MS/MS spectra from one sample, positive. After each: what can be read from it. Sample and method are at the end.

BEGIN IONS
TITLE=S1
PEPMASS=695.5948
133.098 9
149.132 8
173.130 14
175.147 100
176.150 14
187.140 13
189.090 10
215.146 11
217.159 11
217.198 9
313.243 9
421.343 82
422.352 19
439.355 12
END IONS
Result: The ion is C46H79O4+. This scan alone may not settle the call. Retention time: 615 s.

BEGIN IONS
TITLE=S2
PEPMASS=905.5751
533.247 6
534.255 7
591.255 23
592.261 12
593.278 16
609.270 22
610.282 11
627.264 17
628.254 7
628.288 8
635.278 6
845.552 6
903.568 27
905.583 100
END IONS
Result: Precursor loses C2H4O2 to 845.552. No formula scored well. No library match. Retention time: 616 s.

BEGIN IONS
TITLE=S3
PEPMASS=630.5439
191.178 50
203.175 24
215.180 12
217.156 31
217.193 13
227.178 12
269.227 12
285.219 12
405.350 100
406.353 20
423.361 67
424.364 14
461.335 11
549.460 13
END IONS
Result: Best ion formula, uncertain: C40H72NO4+. This scan alone may not settle the call. Some main peaks are unassigned, so the spectrum may be mixed. Retention time: 608 s.

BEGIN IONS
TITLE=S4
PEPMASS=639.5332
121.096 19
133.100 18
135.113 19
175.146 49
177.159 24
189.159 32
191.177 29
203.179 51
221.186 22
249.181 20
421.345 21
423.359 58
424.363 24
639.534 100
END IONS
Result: Best ion formula, uncertain: C42H71O4+. This scan alone may not settle the call. Retention time: 586 s.

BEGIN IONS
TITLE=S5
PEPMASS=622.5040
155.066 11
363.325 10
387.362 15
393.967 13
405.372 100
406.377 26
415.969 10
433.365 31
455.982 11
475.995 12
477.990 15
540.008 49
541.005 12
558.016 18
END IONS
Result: Best ion formula, uncertain: C37H68NO6+. This scan alone may not settle the call. Retention time: 591 s.

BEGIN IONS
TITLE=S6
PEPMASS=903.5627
519.239 16
520.245 42
548.275 16 C31H38N3O6+
591.258 14 C35H35N4O5+
593.280 16
606.284 34 C38H40NO6+
607.287 18
825.531 19 C53H69N4O4+ loss of C2H6O3
826.533 14 C50H72N3O7+ loss of C5H3N
885.554 60 C55H73N4O6+ loss of H2O
886.553 50
887.561 19
901.552 21
903.563 100 C55H75N4O7+ precursor
END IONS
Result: C55H75N4O7+; most likely C55H74N4O7 as [M+H]+. No structure assigned. This scan alone may not settle the call. Retention time: 641 s.

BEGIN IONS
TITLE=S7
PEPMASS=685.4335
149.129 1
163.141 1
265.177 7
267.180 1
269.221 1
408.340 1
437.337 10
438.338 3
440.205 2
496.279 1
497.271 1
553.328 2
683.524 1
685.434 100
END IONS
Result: Best ion formula, uncertain: C42H63NaO4P+. This ion alone may not settle the call. Retention time: 617 s.

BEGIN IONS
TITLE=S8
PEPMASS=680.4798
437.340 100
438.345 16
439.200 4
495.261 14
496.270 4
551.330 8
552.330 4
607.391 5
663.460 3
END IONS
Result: Best ion formula, uncertain: C42H67NO4P+. This scan alone may not settle the call. Retention time: 619 s.

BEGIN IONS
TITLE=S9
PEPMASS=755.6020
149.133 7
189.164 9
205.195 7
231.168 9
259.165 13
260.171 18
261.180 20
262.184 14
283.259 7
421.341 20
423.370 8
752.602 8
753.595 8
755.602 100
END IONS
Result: By mass alone: 149.133 C11H17+. No formula scored well. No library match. Retention time: 615 s.

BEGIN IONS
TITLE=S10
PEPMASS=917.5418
591.257 15
593.270 9
608.261 10 C37H38NO7+
609.269 11 C35H37N4O6+
621.232 23 C35H33N4O7+
622.243 10 C37H36NO8+
673.303 23 C40H41N4O6+
674.305 10
691.312 100 C40H43N4O7+
692.320 31 C42H46NO8+
693.320 10
901.548 28
902.548 8
903.564 16
END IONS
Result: C55H73N4O8+; most likely C55H72N4O8 as [M+H]+. No structure assigned. This scan alone may not settle the call. Retention time: 612 s.

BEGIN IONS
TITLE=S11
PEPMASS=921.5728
591.257 16 C32H37N3O8+•
593.273 27
621.235 16 C37H35NO8+•
622.235 11
673.308 20
691.310 44 C42H45NO8+•
692.320 26 C42H46NO8+
885.558 12
901.548 13
903.563 100 C55H75N4O7+ loss of H2O
904.568 55 C55H76N4O7+•
905.575 20
919.558 33
921.572 87 C55H77N4O8+ precursor
END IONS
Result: Best ion formula, uncertain: C55H77N4O8+. Retention time: 610 s.

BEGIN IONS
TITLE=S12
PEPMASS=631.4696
210.131 2
317.176 4
341.286 2
459.322 100 C30H44NaO2+
460.328 27
461.328 5
477.334 4
523.382 2
629.496 5
631.470 92 C40H64NaO4+ precursor
END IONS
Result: Best ion formula, uncertain: C40H64NaO4+. Retention time: 586 s.

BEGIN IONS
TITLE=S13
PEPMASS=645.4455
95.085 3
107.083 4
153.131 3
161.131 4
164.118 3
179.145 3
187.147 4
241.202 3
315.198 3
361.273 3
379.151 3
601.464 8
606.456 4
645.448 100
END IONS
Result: Best ion formula, uncertain: C40H62NaO5+. This ion alone may not settle the call. Retention time: 606 s.

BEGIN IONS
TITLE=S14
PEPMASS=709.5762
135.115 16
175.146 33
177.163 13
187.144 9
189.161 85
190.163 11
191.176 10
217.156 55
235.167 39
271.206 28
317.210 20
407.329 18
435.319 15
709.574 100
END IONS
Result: Best ion formula, uncertain: C46H77O5+. This scan alone may not settle the call. Retention time: 629 s.

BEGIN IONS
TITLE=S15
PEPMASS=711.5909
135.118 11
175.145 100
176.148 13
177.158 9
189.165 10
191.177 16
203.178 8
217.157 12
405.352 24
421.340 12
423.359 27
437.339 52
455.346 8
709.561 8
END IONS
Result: The ion is C46H79O5+. This scan alone may not settle the call. Some main peaks are unassigned, so the spectrum may be mixed. Retention time: 612 s.

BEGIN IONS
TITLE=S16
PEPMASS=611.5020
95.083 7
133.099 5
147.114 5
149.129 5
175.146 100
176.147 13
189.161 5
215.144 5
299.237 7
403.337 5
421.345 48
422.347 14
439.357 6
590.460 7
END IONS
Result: The ion is C40H67O4+. This scan alone may not settle the call. Some main peaks are unassigned, so the spectrum may be mixed. Retention time: 609 s.

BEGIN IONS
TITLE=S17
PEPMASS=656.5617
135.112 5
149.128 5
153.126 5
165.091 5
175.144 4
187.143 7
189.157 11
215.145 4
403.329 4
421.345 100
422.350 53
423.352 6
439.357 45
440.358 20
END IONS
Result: The ion is C42H74NO4+. This scan alone may not settle the call. Some main peaks are unassigned, so the spectrum may be mixed. Retention time: 613 s.

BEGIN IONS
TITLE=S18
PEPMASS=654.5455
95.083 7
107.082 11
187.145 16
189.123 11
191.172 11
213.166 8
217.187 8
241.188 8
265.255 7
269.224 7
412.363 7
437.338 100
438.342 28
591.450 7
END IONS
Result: Best ion formula, uncertain: C42H72NO4+. This scan alone may not settle the call. Retention time: 587 s.

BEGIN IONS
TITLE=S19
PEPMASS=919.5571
591.259 100 C35H35N4O5+
592.265 49 C32H38N3O8+
593.276 32 C35H37N4O5+
608.266 22 C37H38NO7+
609.268 42 C35H37N4O6+
610.270 34
691.315 77 C40H43N4O7+
692.317 39 C40H44N4O7+•
693.323 22
745.367 20
901.539 28
902.553 20 C55H74N4O7+•
917.555 19
919.555 61 C55H75N4O8+ precursor
END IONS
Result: Best ion formula, uncertain: C55H75N4O8+. This scan alone may not settle the call. Retention time: 590 s.

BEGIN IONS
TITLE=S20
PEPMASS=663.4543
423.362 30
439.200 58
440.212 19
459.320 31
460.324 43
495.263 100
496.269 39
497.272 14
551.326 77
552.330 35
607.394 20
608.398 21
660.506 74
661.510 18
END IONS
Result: Tentatively Tris(2,4-di-tert-butylphenyl)phosphate, CC(C)(C)c1ccc(OP(=O)(Oc2ccc(C(C)(C)C)cc2C(C)(C)C)Oc2ccc(C(C)(C)C)cc2C(C)(C)C)c(C(C)(C)C)c1 (C42H63O4P, [M+H]+). Retention time: 619 s.

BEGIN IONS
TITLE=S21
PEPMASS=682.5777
437.340 100 C30H45O2+
438.344 29
439.344 8
551.328 4
END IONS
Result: Best ion formula, uncertain: C44H76NO4+. Retention time: 620 s.

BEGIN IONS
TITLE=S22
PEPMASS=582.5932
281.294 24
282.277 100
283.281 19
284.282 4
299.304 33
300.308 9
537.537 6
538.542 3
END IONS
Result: Best ion formula, uncertain: C36H76N3O2+. Retention time: 626 s.

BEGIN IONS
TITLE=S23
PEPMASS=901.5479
531.237 9
558.223 12 C31H32N3O7+
559.231 8
576.269 8 C32H38N3O7+
590.257 10
591.261 23 C35H35N4O5+
609.270 12 C35H37N4O6+
823.514 19 C53H67N4O4+ loss of C2H6O3
824.518 12 C50H70N3O7+ loss of C5H3N
851.523 8
883.535 70 C55H71N4O6+ loss of H2O
884.542 52 C55H72N4O6+•
885.550 17
901.546 100 C55H73N4O7+ precursor
END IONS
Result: Best ion formula, uncertain: C55H73N4O7+. This scan alone may not settle the call. Retention time: 639 s.

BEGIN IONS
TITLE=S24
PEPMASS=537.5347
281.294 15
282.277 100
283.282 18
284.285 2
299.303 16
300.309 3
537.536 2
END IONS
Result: The ion is C34H69N2O2+. This scan alone may not settle the call. Retention time: 625 s.

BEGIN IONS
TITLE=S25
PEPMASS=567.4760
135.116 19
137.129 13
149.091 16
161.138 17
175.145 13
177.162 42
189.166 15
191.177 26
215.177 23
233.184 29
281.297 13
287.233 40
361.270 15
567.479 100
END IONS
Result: Best ion formula, uncertain: C38H63O3+. This scan alone may not settle the call. Some main peaks are unassigned, so the spectrum may be mixed. Retention time: 624 s.

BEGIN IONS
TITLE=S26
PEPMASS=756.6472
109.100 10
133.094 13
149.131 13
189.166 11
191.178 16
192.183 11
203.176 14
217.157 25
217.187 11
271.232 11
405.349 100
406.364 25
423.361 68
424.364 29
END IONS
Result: Best ion formula, uncertain: C48H86NO5+. Retention time: 639 s.

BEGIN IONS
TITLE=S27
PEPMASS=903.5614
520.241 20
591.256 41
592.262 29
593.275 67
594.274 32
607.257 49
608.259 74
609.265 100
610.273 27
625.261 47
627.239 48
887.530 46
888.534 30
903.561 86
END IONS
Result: Best ion formula, uncertain: C55H75N4O7+. Retention time: 610 s.

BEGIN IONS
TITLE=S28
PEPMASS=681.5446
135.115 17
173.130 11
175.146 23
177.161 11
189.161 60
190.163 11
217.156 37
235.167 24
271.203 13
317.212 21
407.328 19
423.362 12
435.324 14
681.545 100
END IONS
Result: The ion is C44H73O5+. This scan alone may not settle the call. Some main peaks are unassigned, so the spectrum may be mixed. Retention time: 590 s.

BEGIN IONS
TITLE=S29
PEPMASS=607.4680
133.098 5
135.110 5
149.130 4
173.126 4
175.145 39
299.234 5 C19H32NaO+
408.443 4
421.343 17 C28H46NaO+
589.462 100 C38H62NaO3+ loss of H2O
590.461 45
591.468 13
592.482 5
605.397 6
607.471 21 C38H64NaO4+ precursor
END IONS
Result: Best ion formula, uncertain: C38H64NaO4+. Retention time: 609 s.

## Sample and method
Organism: Atta texana
Mass spectrometer: maXis
Study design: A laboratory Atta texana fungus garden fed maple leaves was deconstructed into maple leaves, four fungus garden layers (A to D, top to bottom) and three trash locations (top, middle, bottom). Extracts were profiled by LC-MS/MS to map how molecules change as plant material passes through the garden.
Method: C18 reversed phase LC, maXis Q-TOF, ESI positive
Setting: fungus garden layer D
Extract: dichloromethane-methanol (2:1)
Material: fungus garden
Dataset: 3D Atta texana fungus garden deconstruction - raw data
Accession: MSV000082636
